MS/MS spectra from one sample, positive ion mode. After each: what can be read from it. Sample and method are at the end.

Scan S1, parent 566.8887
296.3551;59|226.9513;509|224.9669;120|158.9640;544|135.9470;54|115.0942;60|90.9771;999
Reads as inorganic or metal-containing ion. (p = 0.80). RT 366 s.

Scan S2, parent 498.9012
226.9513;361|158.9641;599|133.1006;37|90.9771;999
Likely salt cluster ion: C7H3O10F6Na6+. (p = 0.96). RT 375 s.

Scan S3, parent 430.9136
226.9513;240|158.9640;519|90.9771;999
Likely salt cluster ion: C6H6O12Na7+. (p = 0.84). RT 378 s.

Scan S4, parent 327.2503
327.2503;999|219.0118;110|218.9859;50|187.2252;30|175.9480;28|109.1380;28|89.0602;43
Composition C17H36NaO4+; not identified further. Another ion of the same compound would help confirm this. RT 365 s.

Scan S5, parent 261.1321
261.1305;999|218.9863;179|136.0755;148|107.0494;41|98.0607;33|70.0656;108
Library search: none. Formula: undetermined. Low-mass fragments fit 136.0755 C8H10NO+, 107.0494 C7H7O+, 70.0656 C4H8N+. Often a marker: 136.0755 (tyrosine immonium), 70.0656 (proline immonium); isomers are possible. RT 377 s.

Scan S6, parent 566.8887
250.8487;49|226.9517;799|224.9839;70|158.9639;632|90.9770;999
Reads as inorganic or metal-containing ion. (p = 0.80). RT 373 s.

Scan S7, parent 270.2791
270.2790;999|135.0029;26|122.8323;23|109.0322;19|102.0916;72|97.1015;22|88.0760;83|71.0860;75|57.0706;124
Tentatively Heptadecanamide, CCCCCCCCCCCCCCCCC(N)=O or a related isomer (C17H35NO, [M+H]+). Class: Fatty Acyls. (p = 0.55). RT 376 s.
Fragment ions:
270.2790 C17H36NO+ precursor
102.0916 C5H12NO+
97.1015 C7H13+
88.0760 C4H10NO+
71.0860 C5H11+
57.0706 C4H9+
Structure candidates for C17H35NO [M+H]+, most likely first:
55% Heptadecanamide, CCCCCCCCCCCCCCCCC(N)=O
45% none of these

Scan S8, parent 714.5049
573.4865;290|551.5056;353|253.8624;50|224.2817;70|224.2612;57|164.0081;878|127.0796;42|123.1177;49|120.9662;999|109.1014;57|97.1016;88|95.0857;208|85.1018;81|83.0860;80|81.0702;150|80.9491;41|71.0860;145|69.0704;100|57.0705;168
Composition C37H74NNaO8P+; not identified further. (p = 0.98). RT 369 s.
Fragment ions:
573.4865 C35H66NaO4+
551.5056 C35H67O4+
164.0081 C2H8NNaO4P+
123.1177 C9H15+
109.1014 C8H13+
97.1016 C7H13+
95.0857 C7H11+
85.1018 C6H13+
83.0860 C6H11+
81.0702 C6H9+
71.0860 C5H11+
69.0704 C5H9+
57.0705 C4H9+

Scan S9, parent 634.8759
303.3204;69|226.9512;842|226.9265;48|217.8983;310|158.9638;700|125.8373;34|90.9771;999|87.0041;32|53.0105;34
Reads as inorganic or metal-containing ion. (p = 0.80). RT 384 s.

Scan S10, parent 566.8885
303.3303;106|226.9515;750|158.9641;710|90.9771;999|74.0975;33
Reads as inorganic or metal-containing ion. (p = 0.80). RT 378 s.

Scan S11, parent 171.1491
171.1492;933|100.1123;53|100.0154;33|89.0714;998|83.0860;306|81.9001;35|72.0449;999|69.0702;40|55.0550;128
Ion C9H19N2O+, likely [M+H]+ of C9H18N2O; structure open. (p = 0.90). RT 368 s.
Fragment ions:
171.1492 C9H19N2O+ precursor
100.1123 C6H14N+ (loss of C3H5NO)
89.0714 C3H9N2O+ (loss of C6H10)
83.0860 C6H11+ (loss of C3H8N2O)
72.0449 C3H6NO+ (loss of C6H13N)
55.0550 C4H7+
Structure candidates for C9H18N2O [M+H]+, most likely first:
28% 3-Cyclohexyl-1,1-dimethylurea, CN(C)C(=O)NC1CCCCC1
72% none of these

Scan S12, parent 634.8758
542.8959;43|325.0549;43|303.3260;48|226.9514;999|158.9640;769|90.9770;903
Reads as inorganic or metal-containing ion. (p = 0.80). RT 378 s.

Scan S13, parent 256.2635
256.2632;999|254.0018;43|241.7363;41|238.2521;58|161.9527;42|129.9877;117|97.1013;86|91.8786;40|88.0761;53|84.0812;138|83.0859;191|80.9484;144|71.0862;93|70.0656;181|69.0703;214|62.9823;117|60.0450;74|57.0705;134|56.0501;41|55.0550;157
Ion C16H34NO+, likely [M+H]+ of C16H33NO; structure open. (p = 0.82). RT 386 s.
Fragment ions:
256.2632 C16H34NO+ precursor
97.1013 C7H13+
88.0761 C4H10NO+
84.0812 C5H10N+
83.0859 C6H11+
71.0862 C5H11+
70.0656 C4H8N+
69.0703 C5H9+
60.0450 C2H6NO+
57.0705 C4H9+
56.0501 C3H6N+
55.0550 C4H7+

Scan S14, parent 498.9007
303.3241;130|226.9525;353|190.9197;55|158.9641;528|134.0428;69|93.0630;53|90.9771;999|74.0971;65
Likely salt cluster ion: C7H3O10F6Na6+. (p = 0.96). RT 366 s.

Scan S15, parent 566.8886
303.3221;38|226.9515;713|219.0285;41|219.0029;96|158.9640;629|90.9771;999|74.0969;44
Reads as inorganic or metal-containing ion. (p = 0.80). RT 384 s.

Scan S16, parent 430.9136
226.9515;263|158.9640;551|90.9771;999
Likely salt cluster ion: C6H6O12Na7+. (p = 0.84). RT 373 s.

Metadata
Sample origin: Escherichia coli
Instrument: Q Exactive HF
Preparation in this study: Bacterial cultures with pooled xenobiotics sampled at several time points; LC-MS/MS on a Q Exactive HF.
Run details: treatment: control (no xenobiotics); method: Q Exactive HF; time: time point 8
Study: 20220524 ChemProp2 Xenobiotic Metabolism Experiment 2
